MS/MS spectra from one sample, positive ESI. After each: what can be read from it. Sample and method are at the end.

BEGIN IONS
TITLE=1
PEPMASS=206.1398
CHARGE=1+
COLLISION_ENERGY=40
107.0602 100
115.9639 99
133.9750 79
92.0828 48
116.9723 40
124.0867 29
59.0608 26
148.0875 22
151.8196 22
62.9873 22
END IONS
Best ion formula, uncertain: C10H16N5+. This spectrum alone may not be enough to confirm it. Some main peaks are unassigned, so the spectrum may be mixed. Elutes at 934 s.

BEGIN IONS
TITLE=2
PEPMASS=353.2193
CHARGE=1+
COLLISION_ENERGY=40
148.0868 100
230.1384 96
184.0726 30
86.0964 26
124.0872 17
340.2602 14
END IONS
No formula scored well. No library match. Elutes at 940 s.

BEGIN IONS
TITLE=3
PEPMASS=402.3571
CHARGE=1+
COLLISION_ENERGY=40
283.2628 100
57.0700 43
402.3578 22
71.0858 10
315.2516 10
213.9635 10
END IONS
No formula scored well. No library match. Elutes at 942 s.

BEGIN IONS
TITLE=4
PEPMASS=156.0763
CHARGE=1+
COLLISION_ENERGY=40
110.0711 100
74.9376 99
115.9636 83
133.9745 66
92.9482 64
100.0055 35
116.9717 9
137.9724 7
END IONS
Tentatively histidine, NC(Cc1c[nH]cn1)C(=O)O or a related isomer (C6H9N3O2, [M+H]+). Some main peaks are unassigned, so the spectrum may be mixed. Elutes at 943 s.

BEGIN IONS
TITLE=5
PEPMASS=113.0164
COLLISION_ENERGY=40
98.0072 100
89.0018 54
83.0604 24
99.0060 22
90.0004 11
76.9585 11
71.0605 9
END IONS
No formula scored well. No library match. Elutes at 954 s.

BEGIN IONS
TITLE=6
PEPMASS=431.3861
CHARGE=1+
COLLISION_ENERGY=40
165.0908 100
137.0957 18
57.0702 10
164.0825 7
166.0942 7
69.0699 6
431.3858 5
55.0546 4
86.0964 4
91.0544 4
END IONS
Tentatively alpha-Tocopherol, Cc1c(C)c2c(c(C)c1O)CCC(C)(CCCC(C)CCCC(C)CCCC(C)C)O2 or a related isomer (C29H50O2, [M+H]+). Confidence 0.62. Elutes at 973 s.
Peak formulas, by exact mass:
  431.3858 = precursor
  165.0908 = C10H13O2+
  137.0957 = C9H13O+
  69.0699 = C5H9+
  57.0702 = C4H9+
  55.0546 = C4H7+
Ranked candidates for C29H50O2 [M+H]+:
  alpha-Tocopherol, Cc1c(C)c2c(c(C)c1O)CCC(C)(CCCC(C)CCCC(C)CCCC(C)C)O2, p=0.62
  COc1cc2c(c(C)c1C)OC(C)(CCCC(C)CCCC(C)CCCC(C)C)CC2, p=0.03
  none of these, p=0.35

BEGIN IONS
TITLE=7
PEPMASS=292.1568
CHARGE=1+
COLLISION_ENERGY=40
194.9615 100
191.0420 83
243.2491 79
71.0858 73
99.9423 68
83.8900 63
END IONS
Best ion formula, uncertain: C16H23ClN3+. Some main peaks are unassigned, so the spectrum may be mixed. Elutes at 981 s.

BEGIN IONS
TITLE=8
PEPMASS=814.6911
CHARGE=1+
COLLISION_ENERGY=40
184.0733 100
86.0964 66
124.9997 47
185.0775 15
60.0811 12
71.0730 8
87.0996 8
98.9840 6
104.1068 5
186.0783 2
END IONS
No formula scored well. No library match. The spectrum may be mixed. Elutes at 990 s.

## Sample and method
Sample origin: Canis lupus familiaris
Acquired on: Thermo Q Exactive Orbitrap
Material: serum
Run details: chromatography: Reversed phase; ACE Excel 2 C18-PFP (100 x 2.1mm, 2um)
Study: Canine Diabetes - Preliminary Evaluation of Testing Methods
